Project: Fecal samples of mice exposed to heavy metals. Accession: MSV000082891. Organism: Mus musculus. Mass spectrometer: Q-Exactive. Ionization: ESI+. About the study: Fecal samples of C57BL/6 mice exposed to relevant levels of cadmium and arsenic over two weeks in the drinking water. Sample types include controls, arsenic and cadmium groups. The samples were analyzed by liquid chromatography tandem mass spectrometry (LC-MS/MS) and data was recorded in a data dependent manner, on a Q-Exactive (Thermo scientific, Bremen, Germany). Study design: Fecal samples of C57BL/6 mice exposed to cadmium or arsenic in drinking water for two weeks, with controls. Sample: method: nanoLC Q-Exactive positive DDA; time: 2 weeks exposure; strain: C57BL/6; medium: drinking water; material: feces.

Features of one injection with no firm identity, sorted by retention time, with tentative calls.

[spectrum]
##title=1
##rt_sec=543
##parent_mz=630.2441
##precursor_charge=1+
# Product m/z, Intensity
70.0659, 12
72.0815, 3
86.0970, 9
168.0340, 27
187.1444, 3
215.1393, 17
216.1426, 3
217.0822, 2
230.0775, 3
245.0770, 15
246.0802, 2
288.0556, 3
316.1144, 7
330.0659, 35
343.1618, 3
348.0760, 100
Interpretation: Low-mass fragments fit 86.0970 C5H12N+, 70.0659 C4H8N+. No confident formula. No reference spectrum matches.

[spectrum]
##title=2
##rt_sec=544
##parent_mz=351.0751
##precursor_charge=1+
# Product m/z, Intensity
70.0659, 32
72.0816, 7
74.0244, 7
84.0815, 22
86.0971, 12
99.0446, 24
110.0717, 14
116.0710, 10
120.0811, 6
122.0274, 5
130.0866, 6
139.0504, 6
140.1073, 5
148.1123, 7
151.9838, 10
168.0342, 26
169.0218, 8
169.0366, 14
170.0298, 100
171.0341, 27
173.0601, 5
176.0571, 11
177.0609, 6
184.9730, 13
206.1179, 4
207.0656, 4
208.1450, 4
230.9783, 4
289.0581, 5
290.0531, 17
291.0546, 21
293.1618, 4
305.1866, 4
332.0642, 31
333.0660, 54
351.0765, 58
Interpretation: Neutral losses: H2O to 333.0660, C2H4O2 to 291.0546. Low-mass fragments fit 148.1123 C10H14N+, 139.0504 C6H7N2O2+, 120.0811 C8H10N+, 116.0710 C5H10NO2+, 99.0446 C5H7O2+, 86.0971 C5H12N+, 84.0815 C5H10N+, 74.0244 C2H4NO2+, 72.0816 C4H10N+, 70.0659 C4H8N+. Often a marker: 84.0815 (lysine or pipecolate immonium), 70.0659 (proline immonium); isomers are possible. No confident formula. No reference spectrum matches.

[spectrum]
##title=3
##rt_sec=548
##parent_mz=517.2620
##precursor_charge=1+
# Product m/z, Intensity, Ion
70.0660, 41, C4H8N+
71.0693, 3, 
72.0816, 21, C4H10N+
84.0451, 2, 
84.0815, 9, C5H10N+
86.0971, 100, C5H12N+
87.1004, 4, 
88.0399, 3, 
110.0718, 6, C5H8N3+
112.0875, 3, 
115.0871, 4, C5H11N2O+
116.0711, 14, C5H10NO2+
118.0867, 3, 
120.0812, 3, 
129.1027, 6, C6H13N2O+
130.0868, 5, C6H12NO2+
143.1182, 10, C7H15N2O+
145.0609, 3, 
171.1132, 8, C8H15N2O2+
173.0561, 15, C6H9N2O4+
175.1082, 6, C7H15N2O3+
185.0562, 6, C7H9N2O4+
185.1653, 4, 
187.0724, 3, 
187.1082, 10, C8H15N2O3+
201.1243, 3, 
212.0670, 3, 
213.1241, 3, 
215.1032, 14, C9H15N2O4+
216.1070, 2, 
230.0776, 41, C8H12N3O5+
241.1189, 3, 
270.1090, 4, C11H16N3O5+
286.1400, 4, C12H20N3O5+
315.1667, 3, 
325.1512, 3, 
Interpretation: Tentative composition C21H37N6O9+. The call may need more than this one scan.

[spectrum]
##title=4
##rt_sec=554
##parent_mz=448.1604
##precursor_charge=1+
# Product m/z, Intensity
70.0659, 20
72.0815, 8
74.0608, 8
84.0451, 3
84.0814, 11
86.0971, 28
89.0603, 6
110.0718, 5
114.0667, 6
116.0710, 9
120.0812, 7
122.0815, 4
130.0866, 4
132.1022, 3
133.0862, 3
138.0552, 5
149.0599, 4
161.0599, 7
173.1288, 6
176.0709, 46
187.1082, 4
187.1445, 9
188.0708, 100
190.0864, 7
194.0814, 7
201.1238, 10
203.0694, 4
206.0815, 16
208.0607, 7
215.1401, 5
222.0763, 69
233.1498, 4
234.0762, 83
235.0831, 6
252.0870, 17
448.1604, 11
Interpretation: Ranked ion formulas (unconfirmed): C22H26NO9+ (score 0.88, explains 93%). Assuming C22H26NO9+: main product ions: 252.0870 C12H14NO5+, 235.0831 C9H15O7+, 234.0762 C12H12NO4+, 222.0763 C11H12NO4+, 208.0607 C10H10NO4+, 206.0815 C11H12NO3+, 194.0814 C10H12NO3+, 190.0864 C11H12NO2+, 188.0708 C11H10NO2+, 176.0709 C10H10NO2+, 161.0599 C10H9O2+, 138.0552 C7H8NO2+, 130.0866 C6H12NO2+, 122.0815 C4H12NO3+, 120.0812 C8H10N+, 116.0710 C5H10NO2+, 89.0603 C4H9O2+, 86.0971 C5H12N+, 84.0814 C5H10N+, 74.0608 C3H8NO+, 72.0815 C4H10N+, 70.0659 C4H8N+. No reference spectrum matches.

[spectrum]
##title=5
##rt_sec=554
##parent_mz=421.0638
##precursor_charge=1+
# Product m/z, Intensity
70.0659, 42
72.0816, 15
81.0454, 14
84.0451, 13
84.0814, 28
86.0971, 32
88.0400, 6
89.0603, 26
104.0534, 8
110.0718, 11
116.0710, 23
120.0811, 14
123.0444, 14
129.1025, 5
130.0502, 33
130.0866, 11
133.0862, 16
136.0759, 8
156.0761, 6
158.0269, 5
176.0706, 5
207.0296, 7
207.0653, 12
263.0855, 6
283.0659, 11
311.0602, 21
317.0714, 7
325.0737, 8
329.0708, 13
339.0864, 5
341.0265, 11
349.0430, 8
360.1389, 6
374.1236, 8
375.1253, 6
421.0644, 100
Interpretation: Low-mass fragments fit 130.0502 C5H8NO3+, 120.0811 C8H10N+, 116.0710 C5H10NO2+, 89.0603 C4H9O2+, 88.0400 C3H6NO2+, 86.0971 C5H12N+, 84.0814 C5H10N+, 84.0451 C4H6NO+, 81.0454 C4H5N2+, 72.0816 C4H10N+, 70.0659 C4H8N+. Often a marker: 120.0811 (phenylalanine immonium), 89.0603 (polyethylene glycol unit), 86.0971 (leucine or isoleucine immonium); isomers are possible. Ranked ion formulas (unconfirmed): C17H17N4O5S2+ (score 0.25, explains 100%). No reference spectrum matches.

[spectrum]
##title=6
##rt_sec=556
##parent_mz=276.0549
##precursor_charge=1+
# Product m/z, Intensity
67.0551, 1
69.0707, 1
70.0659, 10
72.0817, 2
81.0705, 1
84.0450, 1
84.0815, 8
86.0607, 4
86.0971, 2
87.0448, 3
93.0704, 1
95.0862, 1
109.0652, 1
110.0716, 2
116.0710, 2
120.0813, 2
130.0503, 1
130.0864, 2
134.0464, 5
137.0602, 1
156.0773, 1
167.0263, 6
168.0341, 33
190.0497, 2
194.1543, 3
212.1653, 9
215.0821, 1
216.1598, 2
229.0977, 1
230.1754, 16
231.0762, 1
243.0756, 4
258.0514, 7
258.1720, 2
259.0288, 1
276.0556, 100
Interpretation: Low-mass fragments fit 120.0813 C8H10N+, 116.0710 C5H10NO2+, 110.0716 C5H8N3+, 87.0448 C4H7O2+, 86.0971 C5H12N+, 86.0607 C4H8NO+, 84.0815 C5H10N+, 72.0817 C4H10N+, 70.0659 C4H8N+. Often a marker: 84.0815 (lysine or pipecolate immonium), 70.0659 (proline immonium); isomers are possible. No confident formula. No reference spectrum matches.

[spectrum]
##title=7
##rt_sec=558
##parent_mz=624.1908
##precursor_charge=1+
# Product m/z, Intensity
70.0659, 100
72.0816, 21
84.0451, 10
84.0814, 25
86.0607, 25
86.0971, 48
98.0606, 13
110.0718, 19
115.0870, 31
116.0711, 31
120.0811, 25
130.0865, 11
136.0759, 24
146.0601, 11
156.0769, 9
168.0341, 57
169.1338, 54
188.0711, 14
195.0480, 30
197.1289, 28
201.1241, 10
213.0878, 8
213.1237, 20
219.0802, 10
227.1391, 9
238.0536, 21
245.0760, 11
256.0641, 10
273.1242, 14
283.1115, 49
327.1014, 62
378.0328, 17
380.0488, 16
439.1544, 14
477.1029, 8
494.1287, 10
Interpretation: Low-mass fragments fit 156.0769 C6H10N3O2+, 120.0811 C8H10N+, 116.0711 C5H10NO2+, 115.0870 C5H11N2O+, 98.0606 C5H8NO+, 86.0971 C5H12N+, 86.0607 C4H8NO+, 84.0814 C5H10N+, 84.0451 C4H6NO+, 72.0816 C4H10N+, 70.0659 C4H8N+. Often a marker: 120.0811 (phenylalanine immonium), 86.0971 (leucine or isoleucine immonium), 84.0814 (lysine or pipecolate immonium); isomers are possible. No confident formula. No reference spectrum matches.

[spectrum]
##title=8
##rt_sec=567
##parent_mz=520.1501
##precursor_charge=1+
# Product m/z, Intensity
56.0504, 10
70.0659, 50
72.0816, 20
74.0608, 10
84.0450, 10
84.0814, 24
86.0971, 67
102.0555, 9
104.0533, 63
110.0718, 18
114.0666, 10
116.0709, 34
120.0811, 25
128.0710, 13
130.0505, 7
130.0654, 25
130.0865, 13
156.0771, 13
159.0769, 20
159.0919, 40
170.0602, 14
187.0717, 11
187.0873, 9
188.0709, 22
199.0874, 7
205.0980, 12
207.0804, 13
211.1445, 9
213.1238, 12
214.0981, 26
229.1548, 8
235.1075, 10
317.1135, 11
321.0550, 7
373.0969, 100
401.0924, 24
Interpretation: Low-mass fragments fit 159.0919 C10H11N2+, 159.0769 C6H11N2O3+, 156.0771 C6H10N3O2+, 130.0654 C9H8N+, 130.0505 C5H8NO3+, 120.0811 C8H10N+, 116.0709 C5H10NO2+, 114.0666 C4H8N3O+, 102.0555 C4H8NO2+, 86.0971 C5H12N+, 84.0814 C5H10N+, 84.0450 C4H6NO+, 74.0608 C3H8NO+, 72.0816 C4H10N+, 70.0659 C4H8N+, 56.0504 C3H6N+. Often a marker: 159.0919 (tryptophan immonium), 130.0654 (indole methylene), 120.0811 (phenylalanine immonium); isomers are possible. No confident formula. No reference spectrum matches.

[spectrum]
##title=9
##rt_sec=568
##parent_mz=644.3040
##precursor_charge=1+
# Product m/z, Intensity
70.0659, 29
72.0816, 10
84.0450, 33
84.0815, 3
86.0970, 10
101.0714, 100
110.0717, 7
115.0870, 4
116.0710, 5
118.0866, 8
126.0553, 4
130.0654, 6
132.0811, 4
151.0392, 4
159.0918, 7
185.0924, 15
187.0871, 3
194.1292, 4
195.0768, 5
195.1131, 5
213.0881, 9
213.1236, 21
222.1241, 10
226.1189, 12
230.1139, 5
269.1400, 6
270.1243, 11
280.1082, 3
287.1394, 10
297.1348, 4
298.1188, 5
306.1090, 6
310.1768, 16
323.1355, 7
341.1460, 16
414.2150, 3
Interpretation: Low-mass fragments fit 159.0918 C10H11N2+, 130.0654 C9H8N+, 118.0866 C5H12NO2+, 116.0710 C5H10NO2+, 101.0714 C4H9N2O+, 86.0970 C5H12N+, 84.0450 C4H6NO+, 72.0816 C4H10N+, 70.0659 C4H8N+. Often a marker: 84.0450 (glutamate or glutamine fragment), 70.0659 (proline immonium); isomers are possible. Ranked ion formulas (unconfirmed): C29H46N3O13+ (score 0.09, explains 100%). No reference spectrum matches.

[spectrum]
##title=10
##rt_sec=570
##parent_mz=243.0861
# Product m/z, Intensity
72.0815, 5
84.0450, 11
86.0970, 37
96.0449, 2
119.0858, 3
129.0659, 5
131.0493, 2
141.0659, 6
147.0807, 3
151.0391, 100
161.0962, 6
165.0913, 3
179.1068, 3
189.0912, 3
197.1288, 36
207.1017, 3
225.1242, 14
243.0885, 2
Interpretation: Low-mass fragments fit 141.0659 C6H9N2O2+, 84.0450 C4H6NO+, 72.0815 C4H10N+. No confident formula. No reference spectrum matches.

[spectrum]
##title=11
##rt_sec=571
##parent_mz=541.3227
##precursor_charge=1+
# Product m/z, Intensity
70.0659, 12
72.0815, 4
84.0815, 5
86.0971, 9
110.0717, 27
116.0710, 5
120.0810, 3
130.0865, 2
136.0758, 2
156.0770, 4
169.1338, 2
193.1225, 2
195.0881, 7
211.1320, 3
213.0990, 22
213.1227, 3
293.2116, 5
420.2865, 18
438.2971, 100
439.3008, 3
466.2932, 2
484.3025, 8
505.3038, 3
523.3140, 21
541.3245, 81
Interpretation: Neutral losses: H2O to 523.3140. Low-mass fragments fit 86.0971 C5H12N+, 84.0815 C5H10N+, 70.0659 C4H8N+. Ranked ion formulas (unconfirmed): C26H45N4O8+ (score 0.43, explains 97%). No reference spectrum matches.

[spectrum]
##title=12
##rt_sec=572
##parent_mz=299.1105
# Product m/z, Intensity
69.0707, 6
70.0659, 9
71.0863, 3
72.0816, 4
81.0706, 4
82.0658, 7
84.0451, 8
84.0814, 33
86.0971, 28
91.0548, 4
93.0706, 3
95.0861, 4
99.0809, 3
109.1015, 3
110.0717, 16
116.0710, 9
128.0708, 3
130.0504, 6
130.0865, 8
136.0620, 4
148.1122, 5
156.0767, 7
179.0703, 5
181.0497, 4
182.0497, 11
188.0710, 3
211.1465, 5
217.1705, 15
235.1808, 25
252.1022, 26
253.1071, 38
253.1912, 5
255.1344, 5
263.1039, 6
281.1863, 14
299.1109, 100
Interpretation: Low-mass fragments fit 156.0767 C6H10N3O2+, 148.1122 C10H14N+, 130.0504 C5H8NO3+, 116.0710 C5H10NO2+, 109.1015 C8H13+, 95.0861 C7H11+, 93.0706 C7H9+, 91.0548 C7H7+, 86.0971 C5H12N+, 84.0814 C5H10N+, 84.0451 C4H6NO+, 82.0658 C5H8N+, 81.0706 C6H9+, 72.0816 C4H10N+, 71.0863 C5H11+, 70.0659 C4H8N+, 69.0707 C5H9+. Often a marker: 86.0971 (leucine or isoleucine immonium), 84.0814 (lysine or pipecolate immonium), 84.0451 (glutamate or glutamine fragment); isomers are possible. No confident formula. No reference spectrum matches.

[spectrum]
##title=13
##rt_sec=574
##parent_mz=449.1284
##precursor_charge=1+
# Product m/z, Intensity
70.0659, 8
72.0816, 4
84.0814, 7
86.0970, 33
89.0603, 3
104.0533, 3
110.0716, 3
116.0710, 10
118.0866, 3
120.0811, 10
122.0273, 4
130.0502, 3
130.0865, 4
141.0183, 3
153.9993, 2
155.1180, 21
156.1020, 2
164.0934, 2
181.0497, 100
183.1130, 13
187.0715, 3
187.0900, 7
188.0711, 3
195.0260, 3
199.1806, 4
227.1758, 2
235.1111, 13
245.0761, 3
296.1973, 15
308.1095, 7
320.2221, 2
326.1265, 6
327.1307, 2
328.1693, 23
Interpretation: Low-mass fragments fit 120.0811 C8H10N+, 116.0710 C5H10NO2+, 86.0970 C5H12N+, 84.0814 C5H10N+, 70.0659 C4H8N+. Often a marker: 86.0970 (leucine or isoleucine immonium); isomers are possible. Ranked ion formulas (unconfirmed): C23H21N4O4S+ (score 0.12, explains 91%). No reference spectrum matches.

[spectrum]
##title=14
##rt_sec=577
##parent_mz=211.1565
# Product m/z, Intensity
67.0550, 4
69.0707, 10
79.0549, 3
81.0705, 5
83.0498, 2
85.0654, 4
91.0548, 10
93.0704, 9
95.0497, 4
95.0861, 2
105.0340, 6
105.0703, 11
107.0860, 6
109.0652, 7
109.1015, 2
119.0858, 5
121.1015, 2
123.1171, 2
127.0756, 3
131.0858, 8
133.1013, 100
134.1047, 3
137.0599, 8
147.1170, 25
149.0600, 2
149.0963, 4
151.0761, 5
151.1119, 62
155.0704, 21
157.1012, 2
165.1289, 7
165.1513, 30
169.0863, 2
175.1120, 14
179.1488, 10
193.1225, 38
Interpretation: Neutral losses: CH2O2 to 165.1513. Low-mass fragments fit 165.1289 C11H17O+. Ranked ion formulas (unconfirmed): C10H19N4O+ (score 0.19, explains 70%). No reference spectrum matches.

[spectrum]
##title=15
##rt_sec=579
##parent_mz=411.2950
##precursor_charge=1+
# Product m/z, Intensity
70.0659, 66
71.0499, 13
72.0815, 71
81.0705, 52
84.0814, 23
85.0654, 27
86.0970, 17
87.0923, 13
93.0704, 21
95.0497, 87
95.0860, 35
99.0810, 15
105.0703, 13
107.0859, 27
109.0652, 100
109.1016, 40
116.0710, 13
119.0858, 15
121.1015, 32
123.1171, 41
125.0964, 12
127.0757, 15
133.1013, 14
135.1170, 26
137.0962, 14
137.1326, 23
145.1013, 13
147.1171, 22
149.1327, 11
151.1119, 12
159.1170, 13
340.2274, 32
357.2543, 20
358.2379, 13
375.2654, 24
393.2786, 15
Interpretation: Low-mass fragments fit 159.1170 C12H15+, 149.1327 C11H17+, 147.1171 C11H15+, 145.1013 C11H13+, 137.1326 C10H17+, 135.1170 C10H15+, 133.1013 C10H13+, 123.1171 C9H15+, 121.1015 C9H13+, 119.0858 C9H11+, 116.0710 C5H10NO2+, 109.1016 C8H13+, 107.0859 C8H11+, 105.0703 C8H9+, 99.0810 C6H11O+, 95.0860 C7H11+, 95.0497 C6H7O+, 93.0704 C7H9+, 87.0923 C4H11N2+, 86.0970 C5H12N+, 85.0654 C5H9O+, 84.0814 C5H10N+, 81.0705 C6H9+, 72.0815 C4H10N+, 71.0499 C4H7O+, 70.0659 C4H8N+. Often a marker: 86.0970 (leucine or isoleucine immonium), 84.0814 (lysine or pipecolate immonium), 70.0659 (proline immonium); isomers are possible. No confident formula. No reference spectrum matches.

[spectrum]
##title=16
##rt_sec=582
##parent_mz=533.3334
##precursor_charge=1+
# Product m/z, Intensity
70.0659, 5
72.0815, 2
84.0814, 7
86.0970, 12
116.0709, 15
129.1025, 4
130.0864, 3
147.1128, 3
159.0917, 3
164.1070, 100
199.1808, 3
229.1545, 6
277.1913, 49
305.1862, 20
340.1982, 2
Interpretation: Low-mass fragments fit 116.0709 C5H10NO2+, 86.0970 C5H12N+, 84.0814 C5H10N+, 70.0659 C4H8N+. Ranked ion formulas (unconfirmed): C28H45N4O6+ (score 0.10, explains 97%). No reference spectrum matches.
